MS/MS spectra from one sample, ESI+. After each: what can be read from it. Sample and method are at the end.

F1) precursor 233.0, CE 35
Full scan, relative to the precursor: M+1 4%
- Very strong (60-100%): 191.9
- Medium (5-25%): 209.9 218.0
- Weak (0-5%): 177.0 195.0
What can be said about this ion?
Reads as inorganic or metal-containing ion. A better scan would help confirm this. RT 4.8 min.

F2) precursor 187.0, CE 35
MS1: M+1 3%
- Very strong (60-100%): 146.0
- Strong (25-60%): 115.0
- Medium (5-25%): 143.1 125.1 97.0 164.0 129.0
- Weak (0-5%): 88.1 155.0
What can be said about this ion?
Reads as inorganic or metal-containing ion. A better scan would help confirm this. RT 4.8 min.

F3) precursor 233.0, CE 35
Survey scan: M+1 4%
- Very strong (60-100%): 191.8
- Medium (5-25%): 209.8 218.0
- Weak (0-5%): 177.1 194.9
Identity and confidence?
Reads as inorganic or metal-containing ion. A better scan would help confirm this. RT 4.8 min.

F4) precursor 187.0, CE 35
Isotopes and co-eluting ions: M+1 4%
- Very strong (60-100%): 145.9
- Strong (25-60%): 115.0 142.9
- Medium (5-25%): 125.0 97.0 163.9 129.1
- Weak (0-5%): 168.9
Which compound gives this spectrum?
Reads as inorganic or metal-containing ion. A better scan would help confirm this. RT 4.9 min.

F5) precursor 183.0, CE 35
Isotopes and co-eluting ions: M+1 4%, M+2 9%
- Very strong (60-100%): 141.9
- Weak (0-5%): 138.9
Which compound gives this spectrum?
Reads as inorganic or metal-containing ion. RT 4.9 min.

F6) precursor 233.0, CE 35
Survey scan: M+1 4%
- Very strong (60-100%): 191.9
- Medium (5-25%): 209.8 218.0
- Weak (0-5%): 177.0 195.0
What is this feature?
Reads as inorganic or metal-containing ion. A better scan would help confirm this. RT 4.9 min.

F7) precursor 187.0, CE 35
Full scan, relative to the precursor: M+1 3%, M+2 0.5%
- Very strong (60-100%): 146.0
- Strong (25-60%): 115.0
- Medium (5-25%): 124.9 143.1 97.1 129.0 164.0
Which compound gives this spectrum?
Reads as inorganic or metal-containing ion. A better scan would help confirm this. RT 4.9 min.

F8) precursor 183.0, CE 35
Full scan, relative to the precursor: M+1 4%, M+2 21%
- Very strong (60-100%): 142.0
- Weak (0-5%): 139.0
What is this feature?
Reads as inorganic or metal-containing ion. A better scan would help confirm this. RT 5.0 min.

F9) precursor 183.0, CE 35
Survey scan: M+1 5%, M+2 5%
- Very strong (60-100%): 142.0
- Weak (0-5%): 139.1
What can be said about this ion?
Reads as inorganic or metal-containing ion. RT 5.0 min.

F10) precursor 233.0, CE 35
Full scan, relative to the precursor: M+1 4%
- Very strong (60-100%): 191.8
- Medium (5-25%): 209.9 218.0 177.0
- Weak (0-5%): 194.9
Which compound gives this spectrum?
Reads as inorganic or metal-containing ion. RT 5.0 min.

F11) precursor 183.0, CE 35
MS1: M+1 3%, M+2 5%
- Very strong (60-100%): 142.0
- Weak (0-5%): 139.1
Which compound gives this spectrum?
Reads as inorganic or metal-containing ion. A better scan would help confirm this. RT 5.0 min.

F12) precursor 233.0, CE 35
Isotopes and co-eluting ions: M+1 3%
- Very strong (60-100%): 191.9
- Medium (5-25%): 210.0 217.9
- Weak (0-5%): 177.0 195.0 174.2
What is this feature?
Reads as inorganic or metal-containing ion. A better scan would help confirm this. RT 5.0 min.

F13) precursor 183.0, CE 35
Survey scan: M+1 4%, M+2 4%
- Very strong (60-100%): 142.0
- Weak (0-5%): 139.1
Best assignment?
Reads as inorganic or metal-containing ion. A better scan would help confirm this. RT 5.1 min.

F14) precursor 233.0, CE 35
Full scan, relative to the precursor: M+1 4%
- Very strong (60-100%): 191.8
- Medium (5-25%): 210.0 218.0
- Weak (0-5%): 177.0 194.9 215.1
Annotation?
Reads as inorganic or metal-containing ion. A better scan would help confirm this. RT 5.1 min.

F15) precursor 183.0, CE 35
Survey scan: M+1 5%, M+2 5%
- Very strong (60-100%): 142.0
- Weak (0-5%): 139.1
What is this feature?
Reads as inorganic or metal-containing ion. RT 5.1 min.

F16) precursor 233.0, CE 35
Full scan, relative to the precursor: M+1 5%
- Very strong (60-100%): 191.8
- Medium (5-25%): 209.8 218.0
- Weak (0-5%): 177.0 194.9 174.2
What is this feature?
Reads as inorganic or metal-containing ion. A better scan would help confirm this. RT 5.1 min.

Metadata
Listed for the study as a whole: Physcomitrium patens, blank sample
Acquired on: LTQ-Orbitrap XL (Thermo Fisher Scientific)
Sample: treatment: 18O treatment; organism: Physcomitrium patens; strain: Gransden; tissue: gametophore
Title: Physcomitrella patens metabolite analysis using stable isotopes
